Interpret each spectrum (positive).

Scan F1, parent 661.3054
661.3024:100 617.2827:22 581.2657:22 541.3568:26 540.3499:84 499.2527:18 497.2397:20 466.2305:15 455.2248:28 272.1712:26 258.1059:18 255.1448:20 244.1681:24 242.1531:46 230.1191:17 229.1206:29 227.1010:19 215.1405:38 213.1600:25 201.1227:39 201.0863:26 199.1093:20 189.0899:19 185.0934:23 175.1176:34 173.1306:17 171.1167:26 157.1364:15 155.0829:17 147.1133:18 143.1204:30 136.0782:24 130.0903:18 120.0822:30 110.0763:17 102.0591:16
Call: Low-mass fragments fit 171.1167 C13H15+, 147.1133 C6H15N2O2+. Retention time: 215 s.

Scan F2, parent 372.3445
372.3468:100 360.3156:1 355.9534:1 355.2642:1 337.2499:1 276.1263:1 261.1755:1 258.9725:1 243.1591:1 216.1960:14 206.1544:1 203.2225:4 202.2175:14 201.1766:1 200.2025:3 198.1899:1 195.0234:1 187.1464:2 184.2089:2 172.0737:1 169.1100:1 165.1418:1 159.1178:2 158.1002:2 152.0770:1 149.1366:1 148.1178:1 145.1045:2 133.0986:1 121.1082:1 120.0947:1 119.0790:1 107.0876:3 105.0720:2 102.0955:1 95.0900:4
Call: Ion formula probably C22H46NO3+. Retention time: 286 s.

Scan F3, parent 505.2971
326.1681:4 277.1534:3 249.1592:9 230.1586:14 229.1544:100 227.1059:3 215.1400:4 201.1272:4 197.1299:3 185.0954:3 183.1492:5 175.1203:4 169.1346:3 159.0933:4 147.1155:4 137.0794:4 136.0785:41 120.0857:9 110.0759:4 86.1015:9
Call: Tentatively CCC(C)C(NC(=O)C1CCCN1C(=O)C(NC(=O)C(N)Cc1ccc(O)cc1)C(C)CC)C(=O)O or a related isomer (C26H40N4O6, [M+H]+). Retention time: 222 s.
Structure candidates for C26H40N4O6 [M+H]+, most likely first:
CCC(C)C(NC(=O)C1CCCN1C(=O)C(NC(=O)C(N)Cc1ccc(O)cc1)C(C)CC)C(=O)O: 0.38
CCC(C)C(NC(=O)C1CCCN1C(=O)C(CC(C)C)NC(=O)C(N)Cc1ccc(O)cc1)C(=O)O (in silico): 0.03
CCC(C)C(NC(=O)C(N)Cc1ccc(O)cc1)C(=O)N1CCCC1C(=O)NC(CC(C)C)C(=O)O (in silico): 0.03
none of these: 0.56

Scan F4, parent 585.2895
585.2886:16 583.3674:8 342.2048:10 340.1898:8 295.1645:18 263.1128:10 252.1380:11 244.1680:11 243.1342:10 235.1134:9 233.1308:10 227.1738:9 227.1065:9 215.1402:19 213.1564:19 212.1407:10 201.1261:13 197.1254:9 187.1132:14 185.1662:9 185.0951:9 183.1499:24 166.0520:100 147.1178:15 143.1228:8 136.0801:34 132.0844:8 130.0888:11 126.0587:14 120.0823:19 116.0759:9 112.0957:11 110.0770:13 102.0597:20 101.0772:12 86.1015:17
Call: Low-mass fragments fit 147.1178 C11H15+. Retention time: 237 s.

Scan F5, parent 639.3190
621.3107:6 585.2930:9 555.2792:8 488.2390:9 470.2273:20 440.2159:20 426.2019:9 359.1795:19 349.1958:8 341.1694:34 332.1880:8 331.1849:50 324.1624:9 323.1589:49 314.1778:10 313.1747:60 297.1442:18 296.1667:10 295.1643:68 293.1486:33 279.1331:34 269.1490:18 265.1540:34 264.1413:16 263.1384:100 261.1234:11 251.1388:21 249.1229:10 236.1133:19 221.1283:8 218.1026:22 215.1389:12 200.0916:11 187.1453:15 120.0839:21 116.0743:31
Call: Main product ions: 331.1849 C10H27N4O8+, 265.1540 C14H21N2O3+, 263.1384 C14H19N2O3+. Ion formula probably C30H47N4O11+. Retention time: 213 s.
Structure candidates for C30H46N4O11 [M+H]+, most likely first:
CC(C)CC(NC(=O)C(NCC(=O)C(O)C(O)C(O)CO)C(C)O)C(=O)NC(Cc1ccccc1)C(=O)N1CCCC1C(=O)O (in silico): 0.14
none of these: 0.86

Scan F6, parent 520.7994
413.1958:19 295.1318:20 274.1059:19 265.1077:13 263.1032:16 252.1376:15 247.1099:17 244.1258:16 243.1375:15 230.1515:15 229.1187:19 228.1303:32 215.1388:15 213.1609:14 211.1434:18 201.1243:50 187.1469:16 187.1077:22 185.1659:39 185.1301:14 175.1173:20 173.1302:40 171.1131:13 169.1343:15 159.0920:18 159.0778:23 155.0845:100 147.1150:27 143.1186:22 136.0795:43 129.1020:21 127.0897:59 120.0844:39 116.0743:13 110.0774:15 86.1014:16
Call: Low-mass fragments fit 169.1343 C9H17N2O+, 159.0920 C10H11N2+, 143.1186 C7H15N2O+. Retention time: 207 s.

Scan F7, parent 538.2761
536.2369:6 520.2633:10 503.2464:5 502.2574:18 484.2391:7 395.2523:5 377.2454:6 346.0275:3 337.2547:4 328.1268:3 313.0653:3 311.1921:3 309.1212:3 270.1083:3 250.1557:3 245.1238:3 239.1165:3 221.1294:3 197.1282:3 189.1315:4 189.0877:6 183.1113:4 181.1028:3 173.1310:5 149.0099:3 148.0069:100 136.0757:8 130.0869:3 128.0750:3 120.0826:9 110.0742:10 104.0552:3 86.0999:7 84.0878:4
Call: Likely formula C26H45NO7S ([M+Na]+, ion C26H45NNaO7S+). Retention time: 260 s.

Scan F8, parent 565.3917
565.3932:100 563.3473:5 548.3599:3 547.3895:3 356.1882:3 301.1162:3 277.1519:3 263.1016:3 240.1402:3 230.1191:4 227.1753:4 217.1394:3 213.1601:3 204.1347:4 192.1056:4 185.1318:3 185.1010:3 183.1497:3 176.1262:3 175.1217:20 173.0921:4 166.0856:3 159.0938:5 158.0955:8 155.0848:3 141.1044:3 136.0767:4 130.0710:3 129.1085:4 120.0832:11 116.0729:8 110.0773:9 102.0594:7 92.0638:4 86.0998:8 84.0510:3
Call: Low-mass fragments fit 173.0921 C7H13N2O3+, 136.0767 C8H10NO+. Retention time: 247 s.

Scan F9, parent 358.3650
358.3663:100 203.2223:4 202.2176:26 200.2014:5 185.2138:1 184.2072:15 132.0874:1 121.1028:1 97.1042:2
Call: Ranked ion formulas (unconfirmed): C22H48NO2+ 0.78. If right, neutral C22H47NO2, [M+H]+. Retention time: 285 s.

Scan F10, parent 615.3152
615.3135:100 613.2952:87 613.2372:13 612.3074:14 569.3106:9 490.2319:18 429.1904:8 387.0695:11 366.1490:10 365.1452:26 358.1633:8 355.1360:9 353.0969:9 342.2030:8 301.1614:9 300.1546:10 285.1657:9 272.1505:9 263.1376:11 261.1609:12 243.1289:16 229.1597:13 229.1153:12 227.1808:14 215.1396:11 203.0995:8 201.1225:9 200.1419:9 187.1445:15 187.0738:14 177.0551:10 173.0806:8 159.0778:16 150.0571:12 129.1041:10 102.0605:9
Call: Likely formula C33H44N4O6 ([M+Na]+, ion C33H44N4NaO6+). This scan alone may not settle the call. Retention time: 269 s.
Structure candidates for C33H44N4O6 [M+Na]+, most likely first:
Urobilinogen, CCC1=C(C)C(Cc2[nH]c(Cc3[nH]c(CC4NC(=O)C(C)=C4CC)c(C)c3CCC(=O)O)c(CCC(=O)O)c2C)NC1=O: 0.33
none of these: 0.67

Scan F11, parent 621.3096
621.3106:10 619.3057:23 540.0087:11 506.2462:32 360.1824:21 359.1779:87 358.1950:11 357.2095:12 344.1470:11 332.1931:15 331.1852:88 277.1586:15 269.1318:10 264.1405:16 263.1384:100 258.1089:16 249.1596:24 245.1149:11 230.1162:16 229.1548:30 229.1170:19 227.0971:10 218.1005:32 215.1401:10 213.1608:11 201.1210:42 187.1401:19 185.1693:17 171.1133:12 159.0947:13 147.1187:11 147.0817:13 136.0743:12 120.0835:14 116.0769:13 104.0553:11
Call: Likely formula C30H44N4O10 ([M+H]+, ion C30H45N4O10+). This scan alone may not settle the call. Retention time: 236 s.

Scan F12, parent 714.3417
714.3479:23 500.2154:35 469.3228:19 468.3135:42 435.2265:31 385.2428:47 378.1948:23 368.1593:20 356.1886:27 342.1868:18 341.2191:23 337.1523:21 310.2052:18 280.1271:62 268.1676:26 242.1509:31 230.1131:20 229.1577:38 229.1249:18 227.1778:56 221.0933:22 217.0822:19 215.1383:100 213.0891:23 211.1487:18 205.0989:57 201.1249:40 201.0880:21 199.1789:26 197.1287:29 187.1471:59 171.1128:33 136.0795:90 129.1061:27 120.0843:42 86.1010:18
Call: Likely formula C34H47N7O10 ([M+H]+, ion C34H48N7O10+). This scan alone may not settle the call. Retention time: 225 s.

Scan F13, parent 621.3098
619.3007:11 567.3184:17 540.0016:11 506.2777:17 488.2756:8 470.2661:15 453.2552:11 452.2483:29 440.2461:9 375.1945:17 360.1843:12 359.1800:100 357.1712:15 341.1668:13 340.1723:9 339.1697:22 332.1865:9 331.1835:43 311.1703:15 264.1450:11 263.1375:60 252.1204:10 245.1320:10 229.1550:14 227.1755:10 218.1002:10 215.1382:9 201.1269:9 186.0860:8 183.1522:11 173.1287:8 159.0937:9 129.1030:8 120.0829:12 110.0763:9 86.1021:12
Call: Likely formula C30H44N4O10 ([M+H]+, ion C30H45N4O10+). This scan alone may not settle the call. Retention time: 242 s.

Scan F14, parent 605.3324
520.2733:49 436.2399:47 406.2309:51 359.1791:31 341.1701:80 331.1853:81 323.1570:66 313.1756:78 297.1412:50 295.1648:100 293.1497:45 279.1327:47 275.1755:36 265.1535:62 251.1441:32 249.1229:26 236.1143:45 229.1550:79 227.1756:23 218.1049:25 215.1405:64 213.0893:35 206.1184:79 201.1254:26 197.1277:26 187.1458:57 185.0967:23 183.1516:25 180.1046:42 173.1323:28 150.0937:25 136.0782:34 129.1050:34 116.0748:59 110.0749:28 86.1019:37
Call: Likely formula C27H48N4O11 ([M+H]+, ion C27H49N4O11+). This scan alone may not settle the call. Retention time: 203 s.

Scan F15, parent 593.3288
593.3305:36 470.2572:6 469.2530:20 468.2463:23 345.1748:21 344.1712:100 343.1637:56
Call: Likely formula C33H44N4O6 ([M+H]+, ion C33H45N4O6+). Likely class: Tetrapyrroles and derivatives. Retention time: 265 s.
Structure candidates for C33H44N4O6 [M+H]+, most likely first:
CCC1=C(C)C(Cc2[nH]c(C=C3N=C(CC4NC(=O)C(C)C4CC)C(C)=C3CCC(=O)O)c(CCC(=O)O)c2C)NC1=O (in silico): 0.16
none of these: 0.84

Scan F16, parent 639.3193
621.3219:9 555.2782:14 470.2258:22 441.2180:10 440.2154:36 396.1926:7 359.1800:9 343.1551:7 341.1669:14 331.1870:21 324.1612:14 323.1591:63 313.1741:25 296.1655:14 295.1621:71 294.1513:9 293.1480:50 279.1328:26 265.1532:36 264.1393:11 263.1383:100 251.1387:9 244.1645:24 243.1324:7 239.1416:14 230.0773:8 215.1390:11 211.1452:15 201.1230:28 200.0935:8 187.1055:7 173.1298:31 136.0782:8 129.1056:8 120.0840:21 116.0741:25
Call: Ion formula probably C30H47N4O11+. This scan alone may not settle the call. Retention time: 206 s.
Structure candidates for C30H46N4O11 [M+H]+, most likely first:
CC(C)CC(NC(=O)C(NCC(=O)C(O)C(O)C(O)CO)C(C)O)C(=O)NC(Cc1ccccc1)C(=O)N1CCCC1C(=O)O (in silico): 0.07
CCC(C)C(NC(=O)C(NCC(=O)C(O)C(O)C(O)CO)C(C)O)C(=O)NC(Cc1ccccc1)C(=O)N1CCCC1C(=O)O (in silico): 0.04
none of these: 0.89

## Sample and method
Organism: Mus musculus
Mass spectrometer: maXis 4G
Treatment: PLT bile acid gavage
Material: caecum
Extract: methanol-water (7:3)
Data set: Bile acids gavage experiment
Tags: bile acids, mice
Repository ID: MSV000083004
